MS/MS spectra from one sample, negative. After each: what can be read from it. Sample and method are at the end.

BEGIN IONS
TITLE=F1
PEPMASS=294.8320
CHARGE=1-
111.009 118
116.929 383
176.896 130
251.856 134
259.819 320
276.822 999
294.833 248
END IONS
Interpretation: Likely inorganic or metal-containing ion. Retention time: 1.1 min. CE 40.

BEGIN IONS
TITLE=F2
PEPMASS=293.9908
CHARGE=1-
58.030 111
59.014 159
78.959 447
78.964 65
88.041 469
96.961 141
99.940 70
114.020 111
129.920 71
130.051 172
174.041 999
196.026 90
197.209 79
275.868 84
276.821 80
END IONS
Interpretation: No confident formula. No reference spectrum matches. The spectrum may be mixed. Retention time: 1.2 min. CE 40.

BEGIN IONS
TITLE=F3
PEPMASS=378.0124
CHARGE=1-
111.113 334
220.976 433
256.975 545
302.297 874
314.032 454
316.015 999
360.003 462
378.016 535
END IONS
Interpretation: Likely inorganic or metal-containing ion. This scan alone may not settle the call. Retention time: 1.2 min. CE 40.

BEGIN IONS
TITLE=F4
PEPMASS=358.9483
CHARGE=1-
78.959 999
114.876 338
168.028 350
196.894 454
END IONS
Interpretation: Likely inorganic or metal-containing ion. Retention time: 1.2 min. CE 40.

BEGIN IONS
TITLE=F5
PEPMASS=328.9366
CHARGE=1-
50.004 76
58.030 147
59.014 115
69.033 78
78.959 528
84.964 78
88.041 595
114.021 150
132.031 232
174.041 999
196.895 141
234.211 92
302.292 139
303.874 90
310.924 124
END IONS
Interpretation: No confident formula. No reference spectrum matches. The spectrum may be mixed. Retention time: 1.2 min. CE 40.

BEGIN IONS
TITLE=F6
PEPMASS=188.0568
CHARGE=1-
59.014 436 C2H3O2-
78.959 999
99.926 109
102.056 759 C4H8NO2- (loss of C3H2O3)
128.036 692 C5H6NO3- (loss of C2H4O2)
128.872 270
143.896 132
144.067 182 C6H10NO3- (loss of CO2)
188.057 134 C7H10NO5- (precursor)
END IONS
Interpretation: Ion formula probably C7H10NO5-. Another ion of the same compound would help confirm this. Retention time: 1.2 min. CE 40.

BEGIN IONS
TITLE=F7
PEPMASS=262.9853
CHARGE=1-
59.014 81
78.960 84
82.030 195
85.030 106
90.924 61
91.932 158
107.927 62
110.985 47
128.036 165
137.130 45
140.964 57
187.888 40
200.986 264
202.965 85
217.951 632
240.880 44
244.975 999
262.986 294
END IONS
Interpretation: Likely inorganic or metal-containing ion. Retention time: 1.2 min. CE 40.

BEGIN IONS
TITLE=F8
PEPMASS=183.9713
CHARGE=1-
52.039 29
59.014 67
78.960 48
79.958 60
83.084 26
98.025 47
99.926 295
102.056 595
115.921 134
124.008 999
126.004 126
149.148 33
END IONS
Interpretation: No confident formula. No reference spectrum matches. The spectrum may be mixed. Retention time: 1.2 min. CE 40.

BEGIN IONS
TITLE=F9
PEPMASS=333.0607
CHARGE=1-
78.960 999 O3P-
124.008 304
126.003 169
152.997 331 C3H6O5P-
330.775 153
333.060 653 C9H18O11P- (precursor)
END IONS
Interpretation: C9H18O11P-; most likely C9H19O11P as [M-H]-. No structure assigned. This scan alone may not settle the call. Retention time: 1.2 min. CE 40.
Structure candidates for C9H19O11P [M-H]-, most likely first: Glycerylphosphoinositol, O=P(O)(OCC(O)CO)OC1C(O)C(O)C(O)C(O)C1O (30%); O=P(O)(OC(CO)CO)OC1C(O)C(O)C(O)C(O)C1O (in silico) (4%); other (66%)

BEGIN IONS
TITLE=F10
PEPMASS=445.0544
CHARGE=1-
61.988 85
78.959 999 O3P- metaphosphate
98.094 98
111.869 82
124.007 115
158.926 104
162.053 87 C4H8N3O4-
201.968 104 C2H6NO6P2-
302.294 133
445.053 465 C11H19N4O11P2- (precursor)
END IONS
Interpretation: Likely Cdp-ethanolamine, NCCOP(=O)(O)OP(=O)(O)OCC1OC(n2ccc(N)nc2=O)C(O)C1O (C11H20N4O11P2, [M-H]-). Likely class: Pyrimidine nucleotides. This scan alone may not settle the call. Retention time: 1.2 min. CE 40.
Structure candidates for C11H20N4O11P2 [M-H]-, most likely first: Cdp-ethanolamine, NCCOP(=O)(O)OP(=O)(O)OCC1OC(n2ccc(N)nc2=O)C(O)C1O (76%); other (24%)

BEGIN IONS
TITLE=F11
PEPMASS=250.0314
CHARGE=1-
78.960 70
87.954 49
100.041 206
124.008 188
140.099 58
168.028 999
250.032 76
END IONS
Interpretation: Reads as salt cluster ion (C7H10NO6Na2-). Retention time: 1.2 min. CE 40.

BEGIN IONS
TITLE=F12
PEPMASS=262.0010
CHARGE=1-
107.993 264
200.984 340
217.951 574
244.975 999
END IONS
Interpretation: Likely inorganic or metal-containing ion. Retention time: 1.3 min. CE 40.

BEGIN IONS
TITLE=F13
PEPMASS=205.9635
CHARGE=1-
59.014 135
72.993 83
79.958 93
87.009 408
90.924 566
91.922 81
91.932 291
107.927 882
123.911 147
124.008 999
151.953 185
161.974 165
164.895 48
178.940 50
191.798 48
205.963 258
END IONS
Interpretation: Likely inorganic or metal-containing ion. Retention time: 1.3 min. CE 40.

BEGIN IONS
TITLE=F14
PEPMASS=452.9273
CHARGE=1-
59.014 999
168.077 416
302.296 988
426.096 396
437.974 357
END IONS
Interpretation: Ion formula probably C20H9Cl4O4-. Some main peaks are unassigned, so the spectrum may be mixed. Retention time: 1.3 min. CE 40.

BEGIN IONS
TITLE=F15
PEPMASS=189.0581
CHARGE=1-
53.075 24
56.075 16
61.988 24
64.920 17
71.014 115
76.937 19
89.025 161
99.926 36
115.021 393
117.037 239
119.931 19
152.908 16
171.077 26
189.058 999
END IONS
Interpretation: No confident formula. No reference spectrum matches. Retention time: 1.3 min. CE 40.

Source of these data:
Organism or sample type: Mus musculus
Acquired on: Thermo Q Exactive HF hybrid Orbitrap
Study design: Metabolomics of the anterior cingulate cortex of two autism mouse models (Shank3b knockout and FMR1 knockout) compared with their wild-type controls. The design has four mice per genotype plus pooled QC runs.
Preparation in this study: Cortex ground in liquid nitrogen, extracted with 80% methanol, diluted to 53% methanol, centrifuged. Reversed-phase UHPLC (Hypersil GOLD aQ) on Q Exactive HF, positive and negative modes; Compound Discoverer 3.1.
Genotype: wild type
Material: anterior cingulate cortex
Strain: FVB129 (wild-type control for FMR1)
Sample: chromatography: Reversed phase; Thermo Hypersil GOLD aQ (100 x 2.1mm,1.9um)
Project: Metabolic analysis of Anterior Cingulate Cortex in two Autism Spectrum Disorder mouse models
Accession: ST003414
